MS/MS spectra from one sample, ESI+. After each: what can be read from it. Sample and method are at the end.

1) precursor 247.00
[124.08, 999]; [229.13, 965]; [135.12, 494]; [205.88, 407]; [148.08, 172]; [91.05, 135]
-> Likely inorganic or metal-containing ion. A better scan would help confirm this. RT = 805 s

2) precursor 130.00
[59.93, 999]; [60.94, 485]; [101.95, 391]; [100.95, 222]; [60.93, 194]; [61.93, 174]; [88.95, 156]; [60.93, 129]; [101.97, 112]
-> Likely inorganic or metal-containing ion. A better scan would help confirm this. RT = 807 s

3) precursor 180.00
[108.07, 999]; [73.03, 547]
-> Likely inorganic or metal-containing ion. A better scan would help confirm this. RT = 807 s

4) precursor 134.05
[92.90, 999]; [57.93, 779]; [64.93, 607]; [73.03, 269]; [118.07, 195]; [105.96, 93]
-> Likely inorganic or metal-containing ion. A better scan would help confirm this. RT = 806 s

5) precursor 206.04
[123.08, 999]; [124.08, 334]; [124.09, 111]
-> Likely inorganic or metal-containing ion. A better scan would help confirm this. RT = 808 s

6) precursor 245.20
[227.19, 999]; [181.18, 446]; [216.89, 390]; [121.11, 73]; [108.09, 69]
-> Likely inorganic or metal-containing ion. A better scan would help confirm this. RT = 805 s

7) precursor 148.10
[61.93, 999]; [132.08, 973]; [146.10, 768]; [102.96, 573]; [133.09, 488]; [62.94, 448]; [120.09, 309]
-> Likely inorganic or metal-containing ion. A better scan would help confirm this. RT = 806 s

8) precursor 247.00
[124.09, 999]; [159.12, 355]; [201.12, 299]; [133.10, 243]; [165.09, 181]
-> Likely inorganic or metal-containing ion. A better scan would help confirm this. RT = 808 s

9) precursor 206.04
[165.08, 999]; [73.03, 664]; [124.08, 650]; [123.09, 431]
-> Likely inorganic or metal-containing ion. A better scan would help confirm this. RT = 806 s

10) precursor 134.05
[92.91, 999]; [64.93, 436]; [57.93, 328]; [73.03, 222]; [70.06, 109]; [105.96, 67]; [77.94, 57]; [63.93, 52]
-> Likely inorganic or metal-containing ion. A better scan would help confirm this. RT = 809 s

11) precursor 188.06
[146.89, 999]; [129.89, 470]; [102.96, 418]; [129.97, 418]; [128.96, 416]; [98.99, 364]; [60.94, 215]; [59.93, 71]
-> Likely inorganic or metal-containing ion. A better scan would help confirm this. RT = 806 s

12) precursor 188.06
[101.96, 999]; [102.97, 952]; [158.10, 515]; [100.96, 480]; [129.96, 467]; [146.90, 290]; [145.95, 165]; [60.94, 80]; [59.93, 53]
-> Likely inorganic or metal-containing ion. A better scan would help confirm this. RT = 808 s

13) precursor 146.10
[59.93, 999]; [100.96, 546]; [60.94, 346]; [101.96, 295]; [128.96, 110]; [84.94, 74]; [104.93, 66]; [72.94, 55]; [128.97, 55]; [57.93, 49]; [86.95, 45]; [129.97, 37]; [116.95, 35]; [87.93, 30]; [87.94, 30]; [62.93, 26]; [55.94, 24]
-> Likely inorganic or metal-containing ion. A better scan would help confirm this. RT = 807 s

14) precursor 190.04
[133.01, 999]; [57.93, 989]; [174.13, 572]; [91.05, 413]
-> Likely inorganic or metal-containing ion. A better scan would help confirm this. RT = 806 s

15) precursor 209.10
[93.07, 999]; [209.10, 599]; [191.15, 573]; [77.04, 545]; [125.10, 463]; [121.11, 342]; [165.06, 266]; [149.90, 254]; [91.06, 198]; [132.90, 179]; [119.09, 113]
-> Likely inorganic or metal-containing ion. A better scan would help confirm this. RT = 808 s

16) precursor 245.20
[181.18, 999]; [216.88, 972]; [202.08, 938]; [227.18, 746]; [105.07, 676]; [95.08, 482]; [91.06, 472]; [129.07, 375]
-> Likely inorganic or metal-containing ion. A better scan would help confirm this. RT = 808 s

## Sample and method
MS platform: ABI Sciex 5600 TripleTOF
Run type: standard
Sample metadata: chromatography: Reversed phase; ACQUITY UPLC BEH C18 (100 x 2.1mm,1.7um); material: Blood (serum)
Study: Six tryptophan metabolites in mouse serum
